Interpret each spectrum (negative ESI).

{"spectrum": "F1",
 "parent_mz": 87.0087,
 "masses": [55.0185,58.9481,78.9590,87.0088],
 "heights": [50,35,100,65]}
Best ion formula, uncertain: C3H3O3-. The spectrum may be mixed. It comes off at 4.4 min. Energy setting: 40.

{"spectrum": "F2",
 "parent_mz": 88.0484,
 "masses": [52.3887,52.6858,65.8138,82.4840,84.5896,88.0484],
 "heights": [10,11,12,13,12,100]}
Best ion formula, uncertain: C4H7O2-. What was isolated is the M+1 isotope of that ion. It comes off at 4.5 min. Energy setting: 40.

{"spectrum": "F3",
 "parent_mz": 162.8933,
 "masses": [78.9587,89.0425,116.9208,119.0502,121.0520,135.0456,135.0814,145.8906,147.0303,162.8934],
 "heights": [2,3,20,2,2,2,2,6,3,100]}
No annotation. The spectrum may be mixed. It comes off at 4.5 min. Energy setting: 40.

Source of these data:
MS platform: Thermo Q Exactive HF-X Orbitrap
Study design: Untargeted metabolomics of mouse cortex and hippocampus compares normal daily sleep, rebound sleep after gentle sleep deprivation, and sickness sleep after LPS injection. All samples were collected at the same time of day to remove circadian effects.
Preparation in this study: Tissue (10 mg) extracted in 80% methanol with heavy-labelled internal standards; HILIC ZIC-pHILIC pH 9; Q Exactive HF-X, positive/negative polarity switching, full MS; pooled QC injected regularly.
Run type: pooled QC
Method: data-dependent MS/MS, negative mode
This injection: material: Brain; chromatography: HILIC; SeQuant ZIC- pHILIC (150 x 2.1mm,5um)
Data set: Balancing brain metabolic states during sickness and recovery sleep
